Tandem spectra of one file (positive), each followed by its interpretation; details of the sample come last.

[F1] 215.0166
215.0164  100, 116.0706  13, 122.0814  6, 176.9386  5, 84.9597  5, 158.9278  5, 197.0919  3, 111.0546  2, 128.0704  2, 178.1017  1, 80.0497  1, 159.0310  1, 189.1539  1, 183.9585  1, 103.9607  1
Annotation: Likely inorganic or metal-containing ion. A better scan would help confirm this. Estimated probability 0.78. Elutes at 0.5 min.

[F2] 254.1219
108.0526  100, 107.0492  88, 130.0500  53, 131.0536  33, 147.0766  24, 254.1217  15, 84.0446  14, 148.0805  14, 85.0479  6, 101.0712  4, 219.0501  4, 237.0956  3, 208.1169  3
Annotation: Likely formula C12H16N2O4 ([M+H]+, ion C12H17N2O4+). What was isolated is the M+1 isotope of that ion. Estimated probability 0.88. Elutes at 0.5 min.

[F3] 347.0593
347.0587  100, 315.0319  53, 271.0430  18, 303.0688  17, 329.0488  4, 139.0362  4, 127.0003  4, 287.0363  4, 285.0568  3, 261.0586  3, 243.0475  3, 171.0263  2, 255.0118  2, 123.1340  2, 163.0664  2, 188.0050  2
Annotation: Ion formula probably C11H16NaO11+. Estimated probability 0.70. Elutes at 0.6 min.
Assigned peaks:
127.0003 C3H4NaO4+
139.0362 C5H8NaO3+
171.0263 C5H8NaO5+
243.0475 C8H12NaO7+
261.0586 C8H14NaO8+ (C3H2O3 lost)
271.0430 C9H12NaO8+ (C2H4O3 lost)
287.0363 C9H12NaO9+ (C2H4O2 lost)
303.0688 C10H16NaO9+ (CO2 lost)
315.0319 C10H12NaO10+ (CH4O lost)
329.0488 C11H14NaO10+ (H2O lost)
347.0587 C11H16NaO11+ precursor

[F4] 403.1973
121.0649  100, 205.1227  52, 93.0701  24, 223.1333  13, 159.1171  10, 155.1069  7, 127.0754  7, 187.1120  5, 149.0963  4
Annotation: Likely formula C19H30O9 ([M+H]+, ion C19H31O9+). Estimated probability 0.84. Elutes at 1.4 min.
Assigned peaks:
93.0701 C7H9+
121.0649 C8H9O+
127.0754 C7H11O2+
149.0963 C10H13O+
155.1069 C9H15O2+
159.1171 C12H15+
187.1120 C13H15O+
205.1227 C13H17O2+
223.1333 C13H19O3+

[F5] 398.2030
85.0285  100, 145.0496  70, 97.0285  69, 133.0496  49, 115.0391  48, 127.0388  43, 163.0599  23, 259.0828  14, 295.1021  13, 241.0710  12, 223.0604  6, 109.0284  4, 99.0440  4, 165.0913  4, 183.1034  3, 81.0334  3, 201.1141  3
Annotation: Tentatively C=C(C)CCOC1OC(COC2OCC(O)C(O)C2O)C(O)C(O)C1O or a related isomer (C16H28O10, [M+NH4]+). Class: Fatty Acyls. Estimated probability 0.52. Elutes at 1.8 min.
Candidates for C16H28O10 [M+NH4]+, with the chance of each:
8% C=C(C)CCOC1OC(COC2OCC(O)C(O)C2O)C(O)C(O)C1O
5% C=C(C)CCOC1OC(COC2OC(CO)C(O)C2O)C(O)C(O)C1O
5% CCC=CCOC1OC(COC2OCC(O)C(O)C2O)C(O)C(O)C1O
82% other
Assigned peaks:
85.0285 C4H5O2+
97.0285 C5H5O2+
109.0284 C6H5O2+
115.0391 C5H7O3+
127.0388 C6H7O3+
133.0496 C5H9O4+
145.0496 C6H9O4+
163.0599 C6H11O5+
295.1021 C11H19O9+

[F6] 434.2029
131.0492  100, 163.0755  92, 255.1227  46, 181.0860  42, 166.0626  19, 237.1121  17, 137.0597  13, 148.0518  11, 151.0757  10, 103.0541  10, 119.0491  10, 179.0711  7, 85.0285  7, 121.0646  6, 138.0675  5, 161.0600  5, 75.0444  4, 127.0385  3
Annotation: Tentatively COc1cc(C=CCO)ccc1OC(CO)COC1OC(CO)C(O)C(O)C1O or a related isomer (C19H28O10, [M+NH4]+). Estimated probability 0.52. Elutes at 1.8 min.
Candidates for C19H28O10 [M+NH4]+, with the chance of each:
28% COc1cc(C=CCO)ccc1OC(CO)COC1OC(CO)C(O)C(O)C1O
13% COc1cc(C=CCOC(CO)COC2OC(CO)C(O)C(O)C2O)ccc1O
59% other
Assigned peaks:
85.0285 C4H5O2+
103.0541 C8H7+
119.0491 C8H7O+
121.0646 C8H9O+
131.0492 C9H7O+
137.0597 C8H9O2+
148.0518 C9H8O2+•
151.0757 C9H11O2+
161.0600 C10H9O2+
163.0755 C10H11O2+
166.0626 C9H10O3+•
179.0711 C10H11O3+
181.0860 C10H13O3+
237.1121 C13H17O4+
255.1227 C13H19O5+

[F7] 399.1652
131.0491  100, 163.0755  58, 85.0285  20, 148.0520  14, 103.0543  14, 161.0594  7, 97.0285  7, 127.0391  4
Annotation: Tentatively COc1cc(C=CCO)ccc1OC(CO)COC1OC(CO)C(O)C(O)C1O or a related isomer (C19H28O10, [M+H-H2O]+). Estimated probability 0.51. Elutes at 1.8 min.
Candidates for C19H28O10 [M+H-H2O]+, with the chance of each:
14% COc1cc(C=CCO)ccc1OC(CO)COC1OC(CO)C(O)C(O)C1O
4% COc1cc(C=CCOC(CO)COC2OC(CO)C(O)C(O)C2O)ccc1O
82% other
Assigned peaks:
85.0285 C4H5O2+
97.0285 C5H5O2+
103.0543 C8H7+
131.0491 C9H7O+
148.0520 C9H8O2+•
161.0594 C10H9O2+
163.0755 C10H11O2+

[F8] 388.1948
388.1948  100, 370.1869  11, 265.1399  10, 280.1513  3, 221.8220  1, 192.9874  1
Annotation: The ion is C16H31NNaO8+. This ion alone may not settle the call. Elutes at 1.8 min.

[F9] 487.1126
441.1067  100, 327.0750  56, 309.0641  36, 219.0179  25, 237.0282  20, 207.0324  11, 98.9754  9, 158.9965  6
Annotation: Likely metal adduct ion. Estimated probability 0.55. Elutes at 1.9 min.

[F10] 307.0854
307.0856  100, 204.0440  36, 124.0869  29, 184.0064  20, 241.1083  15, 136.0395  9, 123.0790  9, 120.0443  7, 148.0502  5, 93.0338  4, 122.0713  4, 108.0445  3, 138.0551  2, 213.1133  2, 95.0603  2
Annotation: Likely Cc1cc(C)nc(NS(=O)(=O)c2ccc(NC=O)cc2)n1 (C13H14N4O3S, [M+H]+). Class: Benzene and substituted derivatives. Estimated probability 0.73. Elutes at 2.0 min.
Candidates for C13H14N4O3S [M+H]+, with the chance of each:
73% Cc1cc(C)nc(NS(=O)(=O)c2ccc(NC=O)cc2)n1
27% other
Assigned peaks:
93.0338 C6H5O+
95.0603 C5H7N2+
108.0445 C6H6NO+
120.0443 C7H6NO+
122.0713 C6H8N3+
123.0790 C6H9N3+•
124.0869 C6H10N3+
136.0395 C7H6NO2+
138.0551 C7H8NO2+
148.0502 C7H6N3O+
184.0064 C7H6NO3S+
204.0440 C6H10N3O3S+
213.1133 C12H13N4+ (CH2O3S lost)
241.1083 C13H13N4O+ (H2O2S lost)
307.0856 C13H15N4O3S+ precursor

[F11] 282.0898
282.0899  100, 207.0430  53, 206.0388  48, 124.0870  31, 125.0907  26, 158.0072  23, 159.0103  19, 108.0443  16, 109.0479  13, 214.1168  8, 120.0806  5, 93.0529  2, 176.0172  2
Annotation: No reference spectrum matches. Formula: undetermined. Fragments with one fitting formula: 124.0870 C6H10N3+, 120.0806 C8H10N+, 108.0443 C6H6NO+. Elutes at 2.0 min.

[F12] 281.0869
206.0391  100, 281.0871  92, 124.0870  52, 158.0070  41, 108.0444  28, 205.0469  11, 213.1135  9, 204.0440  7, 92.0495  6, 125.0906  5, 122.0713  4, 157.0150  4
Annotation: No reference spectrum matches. Formula: undetermined. Fragments with one fitting formula: 124.0870 C6H10N3+, 108.0444 C6H6NO+, 92.0495 C6H6N+. Elutes at 2.0 min.

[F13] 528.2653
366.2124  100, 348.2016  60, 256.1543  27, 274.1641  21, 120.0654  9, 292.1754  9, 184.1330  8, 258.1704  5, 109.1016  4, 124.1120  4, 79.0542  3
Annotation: Likely formula C22H41NO13 ([M+H]+, ion C22H42NO13+). Estimated probability 0.85. Elutes at 2.0 min.
Assigned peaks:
120.0654 C4H10NO3+
184.1330 C10H18NO2+
256.1543 C13H22NO4+
258.1704 C13H24NO4+
274.1641 C13H24NO5+
292.1754 C13H26NO6+
348.2016 C16H30NO7+
366.2124 C16H32NO8+

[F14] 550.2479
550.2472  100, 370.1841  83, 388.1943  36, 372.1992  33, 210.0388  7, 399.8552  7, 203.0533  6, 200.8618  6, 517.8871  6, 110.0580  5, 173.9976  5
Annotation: Likely formula C22H41NO13 ([M+Na]+, ion C22H41NNaO13+). Estimated probability 0.74. Elutes at 2.1 min.
Assigned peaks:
110.0580 C4H9NNaO+
203.0533 C6H12NaO6+
370.1841 C16H29NNaO7+
372.1992 C16H31NNaO7+
388.1943 C16H31NNaO8+
550.2472 C22H41NNaO13+ precursor

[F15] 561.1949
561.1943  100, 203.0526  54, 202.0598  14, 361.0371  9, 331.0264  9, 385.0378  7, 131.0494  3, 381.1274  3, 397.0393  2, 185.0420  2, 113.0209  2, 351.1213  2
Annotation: Tentatively COc1cc(C(OC2OC(CO)C(O)C(O)C2O)C(CO)Oc2ccc(C=CCO)cc2OC)ccc1O or a related isomer (C26H34O12, [M+Na]+). Estimated probability 0.52. Elutes at 2.2 min.
Candidates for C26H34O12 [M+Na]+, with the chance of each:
17% COc1cc(C(OC2OC(CO)C(O)C(O)C2O)C(CO)Oc2ccc(C=CCO)cc2OC)ccc1O
4% COc1ccc(C(OC2OC(CO)C(O)C(O)C2O)C(CO)Oc2ccc(C=CCO)cc2OC)cc1O
79% other
Assigned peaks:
131.0494 C9H7O+
202.0598 C10H11NaO3+•
203.0526 C6H12NaO6+
331.0264 C10H12NaO11+
361.0371 C11H14NaO12+
385.0378 C13H14NaO12+
561.1943 C26H34NaO12+ precursor

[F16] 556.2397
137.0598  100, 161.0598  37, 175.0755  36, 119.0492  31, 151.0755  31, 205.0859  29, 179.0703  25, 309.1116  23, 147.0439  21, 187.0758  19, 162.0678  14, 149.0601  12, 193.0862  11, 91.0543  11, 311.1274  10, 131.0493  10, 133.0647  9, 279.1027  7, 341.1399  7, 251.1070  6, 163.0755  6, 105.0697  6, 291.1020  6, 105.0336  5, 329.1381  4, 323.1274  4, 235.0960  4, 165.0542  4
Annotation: Tentatively COc1cc(C(OC2OC(CO)C(O)C(O)C2O)C(CO)Oc2ccc(C=CCO)cc2OC)ccc1O or a related isomer (C26H34O12, [M+NH4]+). Estimated probability 0.53. Elutes at 2.2 min.
Candidates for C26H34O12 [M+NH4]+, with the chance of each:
30% Citrusin A, COc1cc(C=CCO)ccc1OC(CO)C(O)c1ccc(OC2OC(CO)C(O)C(O)C2O)c(OC)c1
13% COc1ccc(C(OC2OC(CO)C(O)C(O)C2O)C(CO)Oc2ccc(C=CCO)cc2OC)cc1O
11% COc1cc(C(OC2OC(CO)C(O)C(O)C2O)C(CO)Oc2ccc(C=CCO)cc2OC)ccc1O
7% COc1cc(C(O)C(CO)Oc2ccc(C=CCOC3OC(CO)C(O)C(O)C3O)cc2OC)ccc1O
7% COc1cc(C(O)C(COC2OC(CO)C(O)C(O)C2O)Oc2ccc(C=CCO)cc2OC)ccc1O
32% other
Assigned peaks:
91.0543 C7H7+
105.0336 C7H5O+
105.0697 C8H9+
119.0492 C8H7O+
131.0493 C9H7O+
133.0647 C9H9O+
137.0598 C8H9O2+
147.0439 C9H7O2+
149.0601 C9H9O2+
151.0755 C9H11O2+
161.0598 C10H9O2+
162.0678 C10H10O2+•
163.0755 C10H11O2+
175.0755 C11H11O2+
179.0703 C10H11O3+
187.0758 C12H11O2+
193.0862 C11H13O3+
205.0859 C12H13O3+
251.1070 C17H15O2+
279.1027 C18H15O3+
291.1020 C19H15O3+
329.1381 C19H21O5+

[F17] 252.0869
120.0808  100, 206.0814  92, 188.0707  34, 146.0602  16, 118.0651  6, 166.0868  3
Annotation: Likely n-carboxyacetyl-d-phenylalanine, O=C(O)CC(=O)NC(Cc1ccccc1)C(=O)O (C12H13NO5, [M+H]+). Class: Carboxylic acids and derivatives. Estimated probability 0.75. Elutes at 2.2 min.
Candidates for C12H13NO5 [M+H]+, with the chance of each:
75% n-carboxyacetyl-d-phenylalanine, O=C(O)CC(=O)NC(Cc1ccccc1)C(=O)O
25% other
Assigned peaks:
118.0651 C8H8N+
120.0808 C8H10N+ phenylalanine immonium
146.0602 C9H8NO+
188.0707 C11H10NO2+ (CH2O2 + H2O lost)
206.0814 C11H12NO3+ (CH2O2 lost)

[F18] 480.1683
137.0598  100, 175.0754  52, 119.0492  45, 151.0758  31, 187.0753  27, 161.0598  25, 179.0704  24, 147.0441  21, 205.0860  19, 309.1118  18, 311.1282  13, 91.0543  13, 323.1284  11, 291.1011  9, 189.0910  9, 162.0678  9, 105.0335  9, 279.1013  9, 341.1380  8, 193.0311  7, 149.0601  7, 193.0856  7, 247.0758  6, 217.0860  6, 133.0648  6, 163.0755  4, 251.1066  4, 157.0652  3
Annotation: Ion formula probably C23H30NO8S+. Estimated probability 0.79. Elutes at 2.2 min.
Assigned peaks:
91.0543 C7H7+
105.0335 C7H5O+
119.0492 C8H7O+
133.0648 C9H9O+
137.0598 C8H9O2+
147.0441 C9H7O2+
149.0601 C9H9O2+
151.0758 C9H11O2+
161.0598 C10H9O2+
175.0754 C11H11O2+
179.0704 C10H11O3+
187.0753 C12H11O2+
189.0910 C12H13O2+
193.0311 C10H9O2S+
193.0856 C11H13O3+
205.0860 C12H13O3+
217.0860 C13H13O3+
247.0758 C17H11O2+
279.1013 C18H15O3+
309.1118 C19H17O4+
311.1282 C19H19O4+
323.1284 C20H19O4+
341.1380 C20H21O5+

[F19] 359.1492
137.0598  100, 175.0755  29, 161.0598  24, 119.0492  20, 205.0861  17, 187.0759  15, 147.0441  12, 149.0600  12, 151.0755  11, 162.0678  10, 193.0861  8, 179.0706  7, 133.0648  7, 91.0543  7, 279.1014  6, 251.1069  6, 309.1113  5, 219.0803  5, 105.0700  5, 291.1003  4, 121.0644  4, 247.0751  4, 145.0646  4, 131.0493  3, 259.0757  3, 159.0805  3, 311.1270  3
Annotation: [M+H-H2O]+ of C20H24O7; best candidate, uncertain: COc1cc(C(O)C(CO)Oc2ccc(C=CCO)cc2OC)ccc1O. Estimated probability 0.59. Elutes at 2.2 min.
Candidates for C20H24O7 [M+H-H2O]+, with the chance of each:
59% COc1cc(C(O)C(CO)Oc2ccc(C=CCO)cc2OC)ccc1O
41% other
Assigned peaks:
91.0543 C7H7+
105.0700 C8H9+
119.0492 C8H7O+
133.0648 C9H9O+
137.0598 C8H9O2+
147.0441 C9H7O2+
149.0600 C9H9O2+
151.0755 C9H11O2+
161.0598 C10H9O2+
175.0755 C11H11O2+
179.0706 C10H11O3+
187.0759 C12H11O2+
193.0861 C11H13O3+
205.0861 C12H13O3+
251.1069 C17H15O2+
279.1014 C18H15O3+ (C2H8O3 lost)
309.1113 C19H17O4+ (CH6O2 lost)

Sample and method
Source: Cucumis melo
Instrument: Q Exactive
Study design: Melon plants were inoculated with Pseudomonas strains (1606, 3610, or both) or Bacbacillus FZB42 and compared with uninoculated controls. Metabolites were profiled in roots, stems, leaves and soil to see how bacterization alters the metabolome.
Treatment: Pseudomonas 1606
Material: stem 4
Data set: bacterized plants
Keywords: Bacterized plants
